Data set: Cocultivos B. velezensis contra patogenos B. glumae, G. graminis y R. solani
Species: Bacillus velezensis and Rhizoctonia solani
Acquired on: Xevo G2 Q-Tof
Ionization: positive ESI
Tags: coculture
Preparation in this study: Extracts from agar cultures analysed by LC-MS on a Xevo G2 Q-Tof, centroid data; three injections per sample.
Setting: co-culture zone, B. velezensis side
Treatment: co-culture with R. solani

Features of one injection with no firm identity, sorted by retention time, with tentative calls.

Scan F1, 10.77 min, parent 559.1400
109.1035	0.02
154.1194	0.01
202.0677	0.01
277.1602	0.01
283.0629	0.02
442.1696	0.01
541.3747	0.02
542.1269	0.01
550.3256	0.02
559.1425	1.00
Ion formula probably C32H24NaO8+. This scan alone may not settle the call.

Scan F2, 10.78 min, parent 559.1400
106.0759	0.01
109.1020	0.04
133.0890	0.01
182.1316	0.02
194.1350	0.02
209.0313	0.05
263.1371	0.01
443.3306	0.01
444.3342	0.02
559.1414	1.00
Ion formula probably C32H24NaO8+. This scan alone may not settle the call.

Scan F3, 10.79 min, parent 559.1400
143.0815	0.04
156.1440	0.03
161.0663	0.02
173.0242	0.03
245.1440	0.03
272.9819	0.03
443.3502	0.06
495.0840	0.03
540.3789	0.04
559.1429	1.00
Ion formula probably C32H24NaO8+. This scan alone may not settle the call.

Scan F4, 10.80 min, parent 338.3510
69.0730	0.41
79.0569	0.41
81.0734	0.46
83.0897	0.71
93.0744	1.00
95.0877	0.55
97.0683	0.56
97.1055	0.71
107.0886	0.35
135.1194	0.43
No confident formula. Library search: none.

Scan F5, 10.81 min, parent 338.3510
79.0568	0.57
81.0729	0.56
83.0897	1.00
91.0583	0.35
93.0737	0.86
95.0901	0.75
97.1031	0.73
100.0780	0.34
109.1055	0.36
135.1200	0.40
No confident formula. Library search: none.

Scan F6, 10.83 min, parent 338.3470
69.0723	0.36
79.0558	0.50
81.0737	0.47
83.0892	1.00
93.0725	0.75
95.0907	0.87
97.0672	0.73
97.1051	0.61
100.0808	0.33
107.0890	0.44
No confident formula. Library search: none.

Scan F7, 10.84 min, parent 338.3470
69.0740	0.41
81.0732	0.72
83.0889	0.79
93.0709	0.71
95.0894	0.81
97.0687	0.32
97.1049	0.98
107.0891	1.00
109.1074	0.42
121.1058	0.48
Fragments with one fitting formula: 93.0709 C7H9+. No confident formula. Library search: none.

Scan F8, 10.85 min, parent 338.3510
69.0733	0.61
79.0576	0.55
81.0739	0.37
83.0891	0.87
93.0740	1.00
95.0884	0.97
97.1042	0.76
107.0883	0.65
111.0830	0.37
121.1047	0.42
No confident formula. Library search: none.

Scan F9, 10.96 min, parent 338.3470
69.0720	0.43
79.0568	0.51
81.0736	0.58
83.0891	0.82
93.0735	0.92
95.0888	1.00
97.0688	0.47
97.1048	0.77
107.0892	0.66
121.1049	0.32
No confident formula. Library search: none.

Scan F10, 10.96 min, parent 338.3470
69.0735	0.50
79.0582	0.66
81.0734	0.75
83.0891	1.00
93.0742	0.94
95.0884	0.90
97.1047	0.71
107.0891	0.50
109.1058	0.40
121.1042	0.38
No confident formula. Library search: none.

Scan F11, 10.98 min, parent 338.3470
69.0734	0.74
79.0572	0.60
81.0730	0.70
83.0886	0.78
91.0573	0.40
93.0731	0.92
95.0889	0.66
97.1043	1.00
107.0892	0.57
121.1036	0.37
No confident formula. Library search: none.

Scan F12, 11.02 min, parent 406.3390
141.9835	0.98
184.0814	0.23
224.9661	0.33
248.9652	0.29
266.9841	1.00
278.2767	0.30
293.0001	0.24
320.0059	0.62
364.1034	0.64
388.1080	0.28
No confident formula. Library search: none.

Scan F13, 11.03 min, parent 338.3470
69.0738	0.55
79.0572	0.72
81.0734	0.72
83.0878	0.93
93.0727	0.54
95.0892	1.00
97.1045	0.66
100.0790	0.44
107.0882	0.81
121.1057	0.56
No confident formula. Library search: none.

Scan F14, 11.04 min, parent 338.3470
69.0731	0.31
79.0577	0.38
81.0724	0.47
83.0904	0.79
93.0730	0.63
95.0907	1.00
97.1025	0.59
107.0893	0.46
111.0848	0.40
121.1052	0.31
Fragments with one fitting formula: 97.1025 C7H13+. No confident formula. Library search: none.

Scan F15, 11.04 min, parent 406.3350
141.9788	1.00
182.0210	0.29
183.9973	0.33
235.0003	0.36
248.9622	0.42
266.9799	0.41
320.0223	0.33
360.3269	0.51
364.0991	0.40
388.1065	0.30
Ion formula probably C25H44NO3+. Much of the strong signal is not assigned to this ion.

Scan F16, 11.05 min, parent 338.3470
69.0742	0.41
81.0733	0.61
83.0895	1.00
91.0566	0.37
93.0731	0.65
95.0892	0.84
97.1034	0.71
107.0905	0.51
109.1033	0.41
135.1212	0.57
No confident formula. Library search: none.

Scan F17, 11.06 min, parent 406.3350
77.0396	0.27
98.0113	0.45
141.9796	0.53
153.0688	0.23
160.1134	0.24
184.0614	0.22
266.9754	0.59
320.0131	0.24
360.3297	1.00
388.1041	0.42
The ion is C25H44NO3+. Much of the strong signal is not assigned to this ion.

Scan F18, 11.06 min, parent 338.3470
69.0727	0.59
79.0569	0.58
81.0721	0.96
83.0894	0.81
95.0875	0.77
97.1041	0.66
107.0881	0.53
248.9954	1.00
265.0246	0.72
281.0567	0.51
No confident formula. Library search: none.

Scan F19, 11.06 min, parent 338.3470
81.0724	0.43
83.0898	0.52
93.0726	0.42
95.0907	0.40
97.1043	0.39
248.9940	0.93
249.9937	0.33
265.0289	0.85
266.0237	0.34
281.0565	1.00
No confident formula. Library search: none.

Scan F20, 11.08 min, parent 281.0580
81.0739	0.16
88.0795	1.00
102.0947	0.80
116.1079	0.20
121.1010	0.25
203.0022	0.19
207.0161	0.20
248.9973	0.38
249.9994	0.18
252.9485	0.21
No confident formula. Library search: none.

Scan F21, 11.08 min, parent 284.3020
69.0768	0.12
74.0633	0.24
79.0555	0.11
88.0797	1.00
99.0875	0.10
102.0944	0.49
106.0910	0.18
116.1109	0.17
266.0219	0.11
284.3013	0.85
Fragments with one fitting formula: 79.0555 C6H7+. No confident formula. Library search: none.

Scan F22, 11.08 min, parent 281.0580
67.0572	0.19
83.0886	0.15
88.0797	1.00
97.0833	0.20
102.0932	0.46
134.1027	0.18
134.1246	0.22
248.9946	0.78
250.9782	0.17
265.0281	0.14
No confident formula. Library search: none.

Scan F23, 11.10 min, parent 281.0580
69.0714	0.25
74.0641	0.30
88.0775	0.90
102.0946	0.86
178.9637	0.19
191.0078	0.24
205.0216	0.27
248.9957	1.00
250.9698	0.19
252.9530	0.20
No confident formula. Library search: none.

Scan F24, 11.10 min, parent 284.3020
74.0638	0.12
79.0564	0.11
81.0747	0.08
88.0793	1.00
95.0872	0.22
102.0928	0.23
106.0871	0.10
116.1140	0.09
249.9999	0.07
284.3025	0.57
No confident formula. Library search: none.

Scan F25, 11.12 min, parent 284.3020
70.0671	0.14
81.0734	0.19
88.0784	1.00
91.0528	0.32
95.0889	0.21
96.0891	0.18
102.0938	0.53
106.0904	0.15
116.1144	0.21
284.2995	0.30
No confident formula. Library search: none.

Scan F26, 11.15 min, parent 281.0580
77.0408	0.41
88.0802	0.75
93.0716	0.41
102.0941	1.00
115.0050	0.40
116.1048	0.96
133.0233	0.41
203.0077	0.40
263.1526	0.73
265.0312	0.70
No confident formula. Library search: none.

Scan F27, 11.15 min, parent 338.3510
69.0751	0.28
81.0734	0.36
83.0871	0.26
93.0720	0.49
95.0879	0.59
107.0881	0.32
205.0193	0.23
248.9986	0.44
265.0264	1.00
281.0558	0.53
No confident formula. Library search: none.

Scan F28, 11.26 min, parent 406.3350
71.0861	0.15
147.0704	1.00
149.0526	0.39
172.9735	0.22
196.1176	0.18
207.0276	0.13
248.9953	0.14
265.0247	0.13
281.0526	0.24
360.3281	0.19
Ion formula probably C25H44NO3+. Much of the strong signal is not assigned to this ion.

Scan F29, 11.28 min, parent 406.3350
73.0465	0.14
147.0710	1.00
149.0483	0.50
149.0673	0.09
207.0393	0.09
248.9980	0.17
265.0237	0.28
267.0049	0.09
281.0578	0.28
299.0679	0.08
Ion formula probably C25H44NO3+. Much of the strong signal is not assigned to this ion.

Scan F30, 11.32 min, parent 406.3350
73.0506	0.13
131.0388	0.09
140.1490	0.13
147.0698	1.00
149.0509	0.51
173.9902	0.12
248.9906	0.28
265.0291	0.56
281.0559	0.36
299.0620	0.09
Ion formula probably C25H44NO3+. Much of the strong signal is not assigned to this ion.

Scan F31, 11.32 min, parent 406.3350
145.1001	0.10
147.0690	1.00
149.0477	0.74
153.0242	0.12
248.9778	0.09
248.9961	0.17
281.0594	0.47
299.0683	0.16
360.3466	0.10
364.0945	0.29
Ion formula probably C25H44NO3+. Confidence 0.86.
Ranked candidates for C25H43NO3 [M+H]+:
0.29 Minaxolone, CCOC1CC2(C)C(CCC3C4CCC(C(C)=O)C4(C)CC(N(C)C)C32)CC1O
0.71 something else
Peak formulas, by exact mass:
149.0477: C8H7NO2+•
147.0690: C9H9NO+•

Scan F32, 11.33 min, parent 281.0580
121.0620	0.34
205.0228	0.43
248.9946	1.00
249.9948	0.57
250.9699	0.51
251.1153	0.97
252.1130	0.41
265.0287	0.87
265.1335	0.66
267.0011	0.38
No confident formula. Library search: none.

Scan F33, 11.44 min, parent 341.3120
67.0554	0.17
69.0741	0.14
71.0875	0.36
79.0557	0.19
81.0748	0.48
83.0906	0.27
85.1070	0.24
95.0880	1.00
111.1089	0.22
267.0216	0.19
Fragments with one fitting formula: 67.0554 C5H7+. No confident formula. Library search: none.

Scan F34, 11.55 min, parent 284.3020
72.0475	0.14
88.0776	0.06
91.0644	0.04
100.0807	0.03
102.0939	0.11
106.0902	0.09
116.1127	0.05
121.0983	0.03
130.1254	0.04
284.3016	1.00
No confident formula. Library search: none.
